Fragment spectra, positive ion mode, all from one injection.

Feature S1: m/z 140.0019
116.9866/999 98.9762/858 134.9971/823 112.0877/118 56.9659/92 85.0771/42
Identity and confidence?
Reads as inorganic or metal-containing ion. Confidence 0.80. Retention 11.8 min.

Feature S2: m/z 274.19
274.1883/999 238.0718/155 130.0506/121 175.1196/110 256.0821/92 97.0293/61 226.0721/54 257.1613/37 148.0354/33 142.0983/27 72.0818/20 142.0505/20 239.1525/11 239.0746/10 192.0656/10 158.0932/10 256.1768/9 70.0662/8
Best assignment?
Fragments with one fitting formula: 158.0932 C6H12N3O2+, 72.0818 C4H10N+, 70.0662 C4H8N+. No formula scored well. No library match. Retention 11.8 min.

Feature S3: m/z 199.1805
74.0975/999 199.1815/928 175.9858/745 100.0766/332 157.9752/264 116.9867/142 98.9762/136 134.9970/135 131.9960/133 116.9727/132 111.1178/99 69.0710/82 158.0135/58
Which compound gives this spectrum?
Fragments with one fitting formula: 111.1178 C8H15+, 100.0766 C5H10NO+, 74.0975 C4H12N+, 69.0710 C5H9+. No formula scored well. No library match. Retention 11.8 min.

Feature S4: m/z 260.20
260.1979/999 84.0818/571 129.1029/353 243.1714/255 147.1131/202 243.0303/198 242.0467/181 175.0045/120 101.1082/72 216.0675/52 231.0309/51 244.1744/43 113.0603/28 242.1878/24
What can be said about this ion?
Fragments with one fitting formula: 84.0818 C5H10N+. Possible markers: 84.0818 (lysine or pipecolate immonium). No formula scored well. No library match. Retention 11.9 min.

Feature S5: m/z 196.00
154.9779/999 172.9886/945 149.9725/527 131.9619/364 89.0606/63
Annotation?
Reads as inorganic or metal-containing ion. Confidence 0.80. Retention 11.9 min.

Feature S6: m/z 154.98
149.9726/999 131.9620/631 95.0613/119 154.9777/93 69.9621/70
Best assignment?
Reads as inorganic or metal-containing ion. Confidence 0.80. Retention 11.9 min.

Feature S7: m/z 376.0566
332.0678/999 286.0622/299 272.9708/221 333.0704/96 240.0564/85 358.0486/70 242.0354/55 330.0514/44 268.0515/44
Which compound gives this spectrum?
No formula scored well. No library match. Retention 11.9 min.

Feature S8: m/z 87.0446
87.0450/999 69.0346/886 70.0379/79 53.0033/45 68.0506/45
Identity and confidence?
Fragments with one fitting formula: 69.0346 C4H5O+. No formula scored well. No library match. Retention 11.9 min.

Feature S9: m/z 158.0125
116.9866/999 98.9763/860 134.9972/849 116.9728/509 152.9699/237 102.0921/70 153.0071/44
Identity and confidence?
Reads as inorganic or metal-containing ion. Confidence 0.80. Retention 11.9 min.

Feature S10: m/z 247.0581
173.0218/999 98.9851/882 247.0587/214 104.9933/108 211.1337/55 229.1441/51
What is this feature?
No formula scored well. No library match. Retention 11.9 min.

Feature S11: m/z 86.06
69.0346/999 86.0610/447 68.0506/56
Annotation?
Fragments with one fitting formula: 69.0346 C4H5O+. No formula scored well. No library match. Retention 12.0 min.

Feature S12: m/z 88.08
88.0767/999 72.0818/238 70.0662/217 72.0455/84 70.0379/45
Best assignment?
No formula scored well. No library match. Retention 12.0 min.

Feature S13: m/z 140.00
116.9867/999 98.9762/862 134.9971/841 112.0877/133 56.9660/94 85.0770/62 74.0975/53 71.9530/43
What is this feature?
Reads as inorganic or metal-containing ion. Confidence 0.80. Retention 12.0 min.

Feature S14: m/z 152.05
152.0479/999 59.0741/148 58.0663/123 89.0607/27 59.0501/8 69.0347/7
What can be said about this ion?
Fragments with one fitting formula: 89.0607 C4H9O2+, 59.0501 C3H7O+. Possible markers: 89.0607 (polyethylene glycol unit). No formula scored well. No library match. Retention 12.0 min.

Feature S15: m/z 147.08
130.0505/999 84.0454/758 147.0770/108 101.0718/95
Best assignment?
No formula scored well. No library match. Retention 12.0 min.

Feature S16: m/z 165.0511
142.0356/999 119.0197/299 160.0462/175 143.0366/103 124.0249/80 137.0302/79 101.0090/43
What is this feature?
Reads as magnesium adduct ion (MgC6H9N2O2+). Confidence 0.94. Retention 12.1 min.

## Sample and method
Organism or sample type: Avena barbata
Mass spectrometer: Q Exactive
Preparation in this study: Root exudates extracted with methanol; LC-MS/MS on Q Exactive in positive ionization mode.
Time: 9 weeks
Extract: methanol
Setting: hydroponic culture
Material: root exudate
Method: positive mode, MS/MS, Q Exactive
Title: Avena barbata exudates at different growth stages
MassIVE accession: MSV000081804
